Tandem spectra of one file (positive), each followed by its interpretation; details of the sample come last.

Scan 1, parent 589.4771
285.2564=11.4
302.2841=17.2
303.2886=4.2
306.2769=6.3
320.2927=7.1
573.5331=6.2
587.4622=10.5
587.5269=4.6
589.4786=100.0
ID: Candidate ion formulas, none certain: C32H65N2O7+ (score 0.15, explains 80%). Retention 1185 s.

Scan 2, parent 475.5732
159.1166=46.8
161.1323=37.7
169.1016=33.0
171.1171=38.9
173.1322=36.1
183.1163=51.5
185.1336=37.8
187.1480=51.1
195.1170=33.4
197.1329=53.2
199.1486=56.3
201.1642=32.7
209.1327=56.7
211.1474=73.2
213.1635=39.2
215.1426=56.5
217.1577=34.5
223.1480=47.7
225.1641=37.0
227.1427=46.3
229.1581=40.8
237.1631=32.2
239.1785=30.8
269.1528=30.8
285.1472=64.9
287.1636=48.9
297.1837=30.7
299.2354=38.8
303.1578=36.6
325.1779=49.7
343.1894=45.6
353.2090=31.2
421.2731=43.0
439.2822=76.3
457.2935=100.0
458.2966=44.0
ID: Small ions: 173.1322 C13H17+, 171.1171 C13H15+, 169.1016 C13H13+, 161.1323 C12H17+, 159.1166 C12H15+. Retention 794 s.

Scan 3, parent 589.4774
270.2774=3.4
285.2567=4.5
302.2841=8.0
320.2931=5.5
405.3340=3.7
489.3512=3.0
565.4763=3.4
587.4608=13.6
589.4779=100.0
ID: Candidate ion formulas, none certain: C32H65N2O7+ (score 0.25, explains 100%). Retention 1192 s.

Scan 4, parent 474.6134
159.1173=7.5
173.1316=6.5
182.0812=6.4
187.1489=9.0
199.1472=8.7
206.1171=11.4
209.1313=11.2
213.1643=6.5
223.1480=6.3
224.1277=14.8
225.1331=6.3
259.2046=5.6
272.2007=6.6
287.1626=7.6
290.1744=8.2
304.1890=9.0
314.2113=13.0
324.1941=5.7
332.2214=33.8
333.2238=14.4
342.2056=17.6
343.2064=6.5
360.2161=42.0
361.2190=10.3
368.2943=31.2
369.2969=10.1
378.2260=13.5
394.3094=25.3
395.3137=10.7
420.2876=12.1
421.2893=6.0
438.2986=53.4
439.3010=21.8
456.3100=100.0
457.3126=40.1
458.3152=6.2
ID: Small ions: 159.1173 C12H15+. Retention 646 s.

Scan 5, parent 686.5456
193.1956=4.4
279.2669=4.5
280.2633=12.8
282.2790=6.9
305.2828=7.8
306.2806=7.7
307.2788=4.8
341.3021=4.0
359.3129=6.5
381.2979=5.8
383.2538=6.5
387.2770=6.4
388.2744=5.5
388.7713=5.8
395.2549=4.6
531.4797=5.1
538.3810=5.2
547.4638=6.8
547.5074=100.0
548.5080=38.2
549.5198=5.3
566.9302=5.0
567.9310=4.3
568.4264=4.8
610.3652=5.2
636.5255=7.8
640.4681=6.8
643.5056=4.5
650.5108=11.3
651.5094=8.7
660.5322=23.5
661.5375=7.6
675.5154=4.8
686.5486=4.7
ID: Reads as inorganic or metal-containing ion. Estimated probability 0.80. Retention 1045 s.

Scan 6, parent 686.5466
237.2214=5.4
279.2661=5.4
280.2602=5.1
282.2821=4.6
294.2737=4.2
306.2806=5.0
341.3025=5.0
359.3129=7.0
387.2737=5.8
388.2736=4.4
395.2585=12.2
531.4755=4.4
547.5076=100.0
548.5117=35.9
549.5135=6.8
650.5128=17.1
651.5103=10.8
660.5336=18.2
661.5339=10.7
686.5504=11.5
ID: Reads as inorganic or metal-containing ion. Estimated probability 0.80. Retention 1046 s.

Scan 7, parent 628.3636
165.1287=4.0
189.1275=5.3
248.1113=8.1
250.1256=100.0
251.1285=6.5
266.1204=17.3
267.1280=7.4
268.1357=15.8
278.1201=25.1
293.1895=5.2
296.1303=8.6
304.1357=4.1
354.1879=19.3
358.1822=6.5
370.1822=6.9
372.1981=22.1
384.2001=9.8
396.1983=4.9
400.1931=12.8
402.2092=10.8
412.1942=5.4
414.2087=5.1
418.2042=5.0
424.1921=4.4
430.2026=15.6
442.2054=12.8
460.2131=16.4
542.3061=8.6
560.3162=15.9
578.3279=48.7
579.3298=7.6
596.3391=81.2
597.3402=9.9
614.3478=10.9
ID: Tentative composition C36H54NO6S+. Another ion of the same compound would help confirm this. Estimated probability 0.61. Retention 850 s.
Assigned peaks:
189.1275 = C13H17O+
250.1256 = C14H20NOS+
266.1204 = C14H20NO2S+
268.1357 = C14H22NO2S+
278.1201 = C15H20NO2S+
293.1895 = C21H25O+
296.1303 = C15H22NO3S+
304.1357 = C17H22NO2S+
354.1879 = C22H28NOS+
358.1822 = C21H28NO2S+
370.1822 = C22H28NO2S+
372.1981 = C22H30NO2S+
384.2001 = C23H30NO2S+
396.1983 = C24H30NO2S+
400.1931 = C23H30NO3S+
402.2092 = C23H32NO3S+
412.1942 = C24H30NO3S+
414.2087 = C24H32NO3S+
418.2042 = C23H32NO4S+
424.1921 = C25H30NO3S+
430.2026 = C24H32NO4S+
442.2054 = C25H32NO4S+
460.2131 = C25H34NO5S+
542.3061 = C35H44NO2S+
578.3279 = C35H48NO4S+
596.3391 = C35H50NO5S+
614.3478 = C35H52NO6S+

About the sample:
Organism or sample type: Sorangium cellulosum
Instrument: maXis 4G
This injection: medium: P medium; strain: So ceGT47; method: SPL-MS2; extract: culture extract
Study: Sorangium cellulosum So ce38 and So ceGT47, various media, auto-MS2 and SPL-MS2
